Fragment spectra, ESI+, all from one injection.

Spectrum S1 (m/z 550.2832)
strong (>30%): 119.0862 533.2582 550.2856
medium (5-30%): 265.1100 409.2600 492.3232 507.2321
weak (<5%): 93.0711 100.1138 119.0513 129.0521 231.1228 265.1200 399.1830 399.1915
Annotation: Neutral losses: NH3 to 533.2582. Small ions: 119.0862 C9H11+. Elutes at 1.3 min.

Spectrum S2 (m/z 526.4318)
strong (>30%): 509.4060 [C27H57O8+ (loss of NH3)] 526.4326 [C27H60NO8+ (precursor)]
medium (5-30%): 88.1147 89.0599 133.0847 177.1085 239.1517 [C13H21NO3+•] 327.2027 [C14H31O8+] 368.1975 385.2651 385.2806 508.2991
weak (<5%): 57.0835 71.0871 99.1147 100.1105 135.1187 221.1414 315.2876 341.2940 341.3033 341.3123 367.1874 379.2773 425.1442 482.2014 482.2231 493.3169
Annotation: Tentative composition C27H60NO8+. The call may need more than this one scan. Elutes at 1.5 min.

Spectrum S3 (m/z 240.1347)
strong (>30%): 85.0404 [C3H5N2O+] 127.0872 [C6H11N2O+] 198.1228 [C9H16N3O2+ (loss of C2H2O)] 240.1326 [C11H18N3O3+ (precursor)]
medium (5-30%): 89.0590 149.0198 155.1476 156.0781 171.0970 195.1241 223.1169
weak (<5%): 69.0689 84.0818 103.0757 [C5H11O2+] 111.0488 155.1177 [C8H15N2O+ (loss of C3H3NO2)] 180.9765
Annotation: Tentative composition C11H18N3O3+. Elutes at 1.4 min.

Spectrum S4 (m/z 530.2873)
strong (>30%): 389.2691 [C24H37O4+] 530.2880 [C26H45NO8P+ (precursor)]
medium (5-30%): 442.1615 486.1439
weak (<5%): 57.0324 81.0676 103.0354 103.0412 105.0702 119.0880 131.0835 133.1005 157.0480 159.1216 175.1467 185.1385 203.1759 203.1927 215.1753 269.2213 330.2790 359.2076 367.2029 432.2350 467.1479 468.1307 471.2477 485.3488 486.1660 513.2879
Annotation: Tentative composition C26H45NO8P+. A better scan would help confirm this. Elutes at 1.5 min.

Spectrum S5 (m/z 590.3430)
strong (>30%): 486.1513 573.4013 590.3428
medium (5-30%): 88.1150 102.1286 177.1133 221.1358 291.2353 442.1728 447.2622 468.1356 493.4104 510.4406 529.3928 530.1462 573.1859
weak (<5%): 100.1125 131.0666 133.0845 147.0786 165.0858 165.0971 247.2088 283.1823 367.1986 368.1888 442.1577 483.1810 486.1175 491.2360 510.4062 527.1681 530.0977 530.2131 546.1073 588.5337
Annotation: Small ions: 102.1286 C6H16N+, 100.1125 C6H14N+. Elutes at 1.5 min.

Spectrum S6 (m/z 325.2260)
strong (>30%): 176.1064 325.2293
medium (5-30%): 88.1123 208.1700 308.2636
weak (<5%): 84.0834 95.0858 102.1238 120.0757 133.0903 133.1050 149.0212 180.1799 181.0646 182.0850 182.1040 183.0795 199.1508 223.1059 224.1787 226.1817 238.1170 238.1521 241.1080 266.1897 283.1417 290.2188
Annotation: Ranked ion formulas (unconfirmed): C21H29N2O+, score 0.22. Small ions: 95.0858 C7H11+, 88.1123 C5H14N+. Elutes at 1.2 min.

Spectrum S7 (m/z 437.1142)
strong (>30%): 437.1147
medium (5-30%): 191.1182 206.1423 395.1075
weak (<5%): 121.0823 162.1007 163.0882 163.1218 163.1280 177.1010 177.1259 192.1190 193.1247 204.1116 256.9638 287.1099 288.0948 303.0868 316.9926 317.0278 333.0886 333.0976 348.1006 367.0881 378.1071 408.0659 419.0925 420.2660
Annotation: Tentative composition C18H20ClN6O5+. What was isolated is the M+2 isotope of that ion. Elutes at 1.3 min.

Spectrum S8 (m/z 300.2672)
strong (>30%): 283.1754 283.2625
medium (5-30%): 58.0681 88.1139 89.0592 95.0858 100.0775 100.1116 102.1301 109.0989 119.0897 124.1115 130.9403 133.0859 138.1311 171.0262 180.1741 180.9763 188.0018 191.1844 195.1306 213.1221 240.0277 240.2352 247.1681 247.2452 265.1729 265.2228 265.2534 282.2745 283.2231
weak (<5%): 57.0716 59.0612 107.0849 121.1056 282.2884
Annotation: Small ions: 124.1115 C8H14N+, 100.1116 C6H14N+, 95.0858 C7H11+, 89.0592 C4H9O2+. Elutes at 1.6 min.

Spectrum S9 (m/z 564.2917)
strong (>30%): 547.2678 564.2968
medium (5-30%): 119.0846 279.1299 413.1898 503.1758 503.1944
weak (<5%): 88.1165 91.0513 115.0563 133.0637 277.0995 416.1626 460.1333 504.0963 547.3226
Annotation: Ranked ion formulas (unconfirmed): C28H42N3O9+, score 0.49. Neutral losses: NH3 to 547.2678. Small ions: 119.0846 C9H11+. Elutes at 1.4 min.

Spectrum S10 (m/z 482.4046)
strong (>30%): 465.3769 [C25H53O7+ (loss of NH3)] 482.4022 [C25H56NO7+ (precursor)]
medium (5-30%): 133.0845 283.1726 341.2689
weak (<5%): 57.0743 59.0630 69.0707 71.0871 85.0996 88.1114 89.0613 100.1087 113.1303 131.0798 154.1199 177.1144 195.1182 205.2125 221.1350 251.1481 271.2706 339.2903 341.3055 367.1898 367.2026 383.1626 421.3443 441.2889 441.3048 441.3269 465.1303 465.2179 465.3352 465.4576 480.7778
Annotation: Tentative composition C25H56NO7+. The call may need more than this one scan. Elutes at 1.6 min.
Ranked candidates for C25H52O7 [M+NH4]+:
11% CCCCCCCCCCCCCOCCOCCOCCOCCOCCOCCO
4% CCCCCCCCCCCC(C)OCCOCCOCCOCCOCCOCCO (in silico)
85% other

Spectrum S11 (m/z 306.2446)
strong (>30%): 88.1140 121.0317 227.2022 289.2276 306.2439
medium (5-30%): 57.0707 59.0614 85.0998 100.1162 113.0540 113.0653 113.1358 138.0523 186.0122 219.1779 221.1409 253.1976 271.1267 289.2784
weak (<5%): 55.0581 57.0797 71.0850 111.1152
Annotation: Small ions: 71.0850 C5H11+, 57.0707 C4H9+. Elutes at 1.5 min.

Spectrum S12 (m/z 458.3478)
strong (>30%): 315.1830 441.3192 [C25H45O6+ (loss of NH3)] 458.3498 [C25H48NO6+ (precursor)]
medium (5-30%): 89.0619 133.0861 165.0901 [C10H13O2+] 209.1194 291.2306
weak (<5%): 57.0710 88.1119 121.0639 [C8H9O+] 177.1153 247.2102 271.1448 297.2922 329.2860 335.2534 361.3326 369.2051 373.2129 378.3598 417.1140 423.2939 423.3361 441.2802
Annotation: Tentative composition C25H48NO6+. The call may need more than this one scan. Elutes at 1.5 min.
Ranked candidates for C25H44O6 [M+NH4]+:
15% CCCCCCCCCc1ccc(OCCOCCOCCOCCOCCO)cc1
85% other

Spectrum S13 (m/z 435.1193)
strong (>30%): 191.1178 [C11H15N2O+] 435.1169 [C18H20ClN6O5+ (precursor)]
medium (5-30%): 206.1408 [C10H16N5+] 393.1068 [C16H18ClN6O4+ (loss of C2H2O)]
weak (<5%): 121.0760 134.0708 148.0883 162.1021 [C9H12N3+] 163.0867 [C9H11N2O+] 163.1227 177.1025 [C10H13N2O+] 177.1278 [C12H17O+] 265.1514 285.1057 303.0657 314.9469 331.0961 [C16H16ClN4O2+] 332.1010 347.1135 352.2020 376.1039
Annotation: [M+H]+ of C18H19ClN6O5, probably CCN(CC)c1ccc(N=Nc2c(Cl)cc([N+](=O)[O-])cc2[N+](=O)[O-])c(NC(C)=O)c1. Elutes at 1.3 min.
Ranked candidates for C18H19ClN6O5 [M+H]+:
77% CCN(CC)c1ccc(N=Nc2c(Cl)cc([N+](=O)[O-])cc2[N+](=O)[O-])c(NC(C)=O)c1
23% other

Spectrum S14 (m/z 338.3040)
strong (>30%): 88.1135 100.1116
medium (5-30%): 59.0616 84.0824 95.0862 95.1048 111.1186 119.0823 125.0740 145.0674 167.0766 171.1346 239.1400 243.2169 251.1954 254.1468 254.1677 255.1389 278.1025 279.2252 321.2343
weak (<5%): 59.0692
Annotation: Small ions: 100.1116 C6H14N+, 95.0862 C7H11+. Elutes at 1.2 min.

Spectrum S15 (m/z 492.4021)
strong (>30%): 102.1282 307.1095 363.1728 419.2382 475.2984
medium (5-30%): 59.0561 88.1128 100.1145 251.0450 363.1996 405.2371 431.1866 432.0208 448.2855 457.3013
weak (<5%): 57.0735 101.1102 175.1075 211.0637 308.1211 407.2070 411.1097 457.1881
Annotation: Small ions: 102.1282 C6H16N+, 88.1128 C5H14N+. Elutes at 1.5 min.

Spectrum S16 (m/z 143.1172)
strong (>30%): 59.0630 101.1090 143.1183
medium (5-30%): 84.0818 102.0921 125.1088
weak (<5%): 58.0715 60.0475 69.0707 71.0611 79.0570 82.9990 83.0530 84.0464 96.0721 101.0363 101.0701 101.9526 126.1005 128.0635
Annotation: Tentative composition C7H15N2O+. The call may need more than this one scan. Elutes at 1.5 min.

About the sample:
Sample origin: Mus musculus
Sample metadata: enos background: +/+; health: diabetic; material: retina; genotype: db/db
Study: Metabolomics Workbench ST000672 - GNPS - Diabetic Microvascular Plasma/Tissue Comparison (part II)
